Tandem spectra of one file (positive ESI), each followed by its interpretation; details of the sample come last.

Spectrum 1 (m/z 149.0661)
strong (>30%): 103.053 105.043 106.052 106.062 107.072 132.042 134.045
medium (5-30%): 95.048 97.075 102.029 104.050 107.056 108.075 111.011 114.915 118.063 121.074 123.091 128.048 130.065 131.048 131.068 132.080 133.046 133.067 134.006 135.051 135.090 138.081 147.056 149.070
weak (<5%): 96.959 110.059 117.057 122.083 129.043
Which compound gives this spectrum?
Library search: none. Candidate ion formulas, none certain: C6H10N2NaO+ (69% of fragment height). RT = 2.5 min

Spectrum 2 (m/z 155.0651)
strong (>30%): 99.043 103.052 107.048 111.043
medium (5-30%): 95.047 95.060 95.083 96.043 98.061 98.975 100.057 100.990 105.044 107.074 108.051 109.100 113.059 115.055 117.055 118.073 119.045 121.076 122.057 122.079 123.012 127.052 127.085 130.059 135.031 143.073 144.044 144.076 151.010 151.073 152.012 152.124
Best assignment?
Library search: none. No formula scored well. Precursor loses 2 H2O to 119.045. RT = 3.7 min

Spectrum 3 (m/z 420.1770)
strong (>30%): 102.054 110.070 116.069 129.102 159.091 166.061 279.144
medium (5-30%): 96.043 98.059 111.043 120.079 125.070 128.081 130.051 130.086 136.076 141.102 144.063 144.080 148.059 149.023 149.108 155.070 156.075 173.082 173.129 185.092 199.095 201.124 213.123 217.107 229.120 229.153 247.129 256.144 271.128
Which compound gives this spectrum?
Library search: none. Candidate ion formulas, none certain: C17H30N3O7S+ (100% of fragment height). By mass alone: 116.069 C5H10NO2+, 102.054 C4H8NO2+. RT = 3.8 min

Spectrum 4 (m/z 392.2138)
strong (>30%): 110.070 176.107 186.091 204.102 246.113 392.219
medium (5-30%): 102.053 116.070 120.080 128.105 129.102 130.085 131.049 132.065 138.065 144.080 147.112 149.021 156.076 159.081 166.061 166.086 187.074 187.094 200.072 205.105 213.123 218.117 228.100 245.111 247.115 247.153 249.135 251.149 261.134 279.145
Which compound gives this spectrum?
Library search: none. No formula scored well. By mass alone: 116.070 C5H10NO2+, 102.053 C4H8NO2+. RT = 3.9 min

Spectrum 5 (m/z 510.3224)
strong (>30%): 213.123 [C10H17N2O3+]
medium (5-30%): 116.070 [C5H10NO2+] 171.149 [C9H19N2O+] 199.144 [C10H19N2O2+] 214.127
weak (<5%): 197.129 200.147 298.213 312.191
What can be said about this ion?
[M+H]+ of C25H43N5O6; probably CC(C)C(N)C(=O)NC(C(=O)NC(C(=O)N1CCCC1C(=O)N1CCCC1C(=O)O)C(C)C)C(C)C or a near isomer. Likely class: Polypeptides. (p = 0.78). RT = 4.3 min.
Possible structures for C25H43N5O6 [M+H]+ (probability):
- CC(C)C(N)C(=O)NC(C(=O)NC(C(=O)N1CCCC1C(=O)N1CCCC1C(=O)O)C(C)C)C(C)C, p=0.78
- none of these, p=0.22

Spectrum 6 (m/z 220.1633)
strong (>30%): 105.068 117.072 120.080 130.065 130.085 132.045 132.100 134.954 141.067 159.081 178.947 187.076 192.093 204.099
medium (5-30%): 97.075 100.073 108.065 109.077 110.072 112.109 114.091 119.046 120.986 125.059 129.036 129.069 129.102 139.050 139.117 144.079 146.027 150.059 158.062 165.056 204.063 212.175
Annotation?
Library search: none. No formula scored well. RT = 4.4 min

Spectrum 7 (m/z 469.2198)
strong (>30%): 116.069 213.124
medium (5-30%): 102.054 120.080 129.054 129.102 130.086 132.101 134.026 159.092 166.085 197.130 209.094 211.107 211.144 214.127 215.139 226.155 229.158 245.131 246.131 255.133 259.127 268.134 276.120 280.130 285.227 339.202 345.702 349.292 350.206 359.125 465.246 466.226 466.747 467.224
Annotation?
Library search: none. No formula scored well. By mass alone: 116.069 C5H10NO2+, 102.054 C4H8NO2+. RT = 4.6 min

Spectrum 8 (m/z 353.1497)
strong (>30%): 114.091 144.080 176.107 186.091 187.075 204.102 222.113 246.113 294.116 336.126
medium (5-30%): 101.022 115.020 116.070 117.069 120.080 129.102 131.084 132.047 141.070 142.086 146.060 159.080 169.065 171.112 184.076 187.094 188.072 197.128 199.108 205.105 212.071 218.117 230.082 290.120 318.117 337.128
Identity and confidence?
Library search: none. Candidate ion formulas, none certain: C17H25N2O4S+ (100% of fragment height); C15H26N2NaO4S+ (100% of fragment height). Precursor loses NH3 to 336.126. By mass alone: 116.070 C5H10NO2+. RT = 4.7 min

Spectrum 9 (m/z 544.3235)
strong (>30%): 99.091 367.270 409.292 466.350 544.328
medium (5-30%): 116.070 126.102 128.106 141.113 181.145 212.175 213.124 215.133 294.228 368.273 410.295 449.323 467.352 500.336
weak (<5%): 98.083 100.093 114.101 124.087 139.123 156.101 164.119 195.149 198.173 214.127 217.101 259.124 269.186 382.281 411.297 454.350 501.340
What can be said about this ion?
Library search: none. No formula scored well. By mass alone: 116.070 C5H10NO2+, 99.091 C5H11N2+. RT = 4.8 min

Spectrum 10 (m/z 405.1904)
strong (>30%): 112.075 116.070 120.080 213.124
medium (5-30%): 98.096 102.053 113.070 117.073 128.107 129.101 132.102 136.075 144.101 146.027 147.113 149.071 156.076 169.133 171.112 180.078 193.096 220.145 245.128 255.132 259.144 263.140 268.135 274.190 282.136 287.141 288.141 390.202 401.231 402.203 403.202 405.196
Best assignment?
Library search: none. No formula scored well. By mass alone: 116.070 C5H10NO2+, 102.053 C4H8NO2+, 98.096 C6H12N+. RT = 4.9 min

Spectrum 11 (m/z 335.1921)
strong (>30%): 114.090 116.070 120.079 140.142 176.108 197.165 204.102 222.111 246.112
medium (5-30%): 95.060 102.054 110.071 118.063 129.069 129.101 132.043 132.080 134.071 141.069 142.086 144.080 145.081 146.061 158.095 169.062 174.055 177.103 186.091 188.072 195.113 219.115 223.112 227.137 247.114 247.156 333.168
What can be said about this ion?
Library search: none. Candidate ion formulas, none certain: C18H27N2O4+ (91% of fragment height). By mass alone: 140.142 C9H18N+, 116.070 C5H10NO2+, 102.054 C4H8NO2+. RT = 5.0 min

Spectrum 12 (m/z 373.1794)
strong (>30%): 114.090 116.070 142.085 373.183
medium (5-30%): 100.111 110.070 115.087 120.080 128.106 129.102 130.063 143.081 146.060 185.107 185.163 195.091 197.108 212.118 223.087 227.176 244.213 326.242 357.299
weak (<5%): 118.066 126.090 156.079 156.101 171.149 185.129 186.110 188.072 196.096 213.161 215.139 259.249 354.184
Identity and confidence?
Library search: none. No formula scored well. By mass alone: 116.070 C5H10NO2+, 115.087 C5H11N2O+, 100.111 C6H14N+. RT = 5.2 min

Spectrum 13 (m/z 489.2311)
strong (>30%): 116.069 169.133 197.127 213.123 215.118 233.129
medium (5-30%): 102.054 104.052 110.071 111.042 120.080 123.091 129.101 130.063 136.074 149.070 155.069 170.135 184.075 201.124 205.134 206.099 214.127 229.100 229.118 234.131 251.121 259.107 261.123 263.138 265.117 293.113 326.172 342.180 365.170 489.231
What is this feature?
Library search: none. No formula scored well. By mass alone: 116.069 C5H10NO2+, 102.054 C4H8NO2+. RT = 5.2 min

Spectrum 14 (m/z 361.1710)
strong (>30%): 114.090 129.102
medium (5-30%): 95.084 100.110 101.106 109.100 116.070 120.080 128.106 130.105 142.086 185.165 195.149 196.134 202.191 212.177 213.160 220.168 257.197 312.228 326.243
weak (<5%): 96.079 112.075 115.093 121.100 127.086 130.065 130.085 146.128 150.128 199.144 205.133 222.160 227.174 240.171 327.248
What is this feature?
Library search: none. No formula scored well. By mass alone: 116.070 C5H10NO2+, 101.106 C5H13N2+, 100.110 C6H14N+. RT = 5.2 min

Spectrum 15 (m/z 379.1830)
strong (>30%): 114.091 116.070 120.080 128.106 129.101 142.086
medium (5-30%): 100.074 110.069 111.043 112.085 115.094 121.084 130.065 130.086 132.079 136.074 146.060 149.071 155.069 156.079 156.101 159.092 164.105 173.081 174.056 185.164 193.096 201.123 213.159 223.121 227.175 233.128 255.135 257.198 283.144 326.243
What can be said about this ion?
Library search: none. Candidate ion formulas, none certain: C19H27N2O6+ (89% of fragment height). Precursor loses C6H10O4 to 233.128. By mass alone: 116.070 C5H10NO2+. RT = 5.2 min

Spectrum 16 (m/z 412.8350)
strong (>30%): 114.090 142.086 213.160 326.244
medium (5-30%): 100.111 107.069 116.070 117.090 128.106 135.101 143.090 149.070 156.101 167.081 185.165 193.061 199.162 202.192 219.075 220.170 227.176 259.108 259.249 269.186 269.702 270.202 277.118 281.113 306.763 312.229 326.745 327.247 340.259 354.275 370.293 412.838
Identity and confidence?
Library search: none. No formula scored well. By mass alone: 116.070 C5H10NO2+, 107.069 C4H11O3+, 100.111 C6H14N+. RT = 5.5 min

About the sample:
Species: Photorhabdus or Xenorhabdus
MS platform: impact
Preparation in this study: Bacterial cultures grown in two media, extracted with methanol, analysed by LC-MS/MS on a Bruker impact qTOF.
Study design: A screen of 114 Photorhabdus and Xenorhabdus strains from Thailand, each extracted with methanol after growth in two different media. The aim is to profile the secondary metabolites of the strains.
Sample metadata: method: Bruker impact qTOF LC-MS/MS; extract: methanol; material: bacterial culture extract
Study: PhotoXeno Thai screen
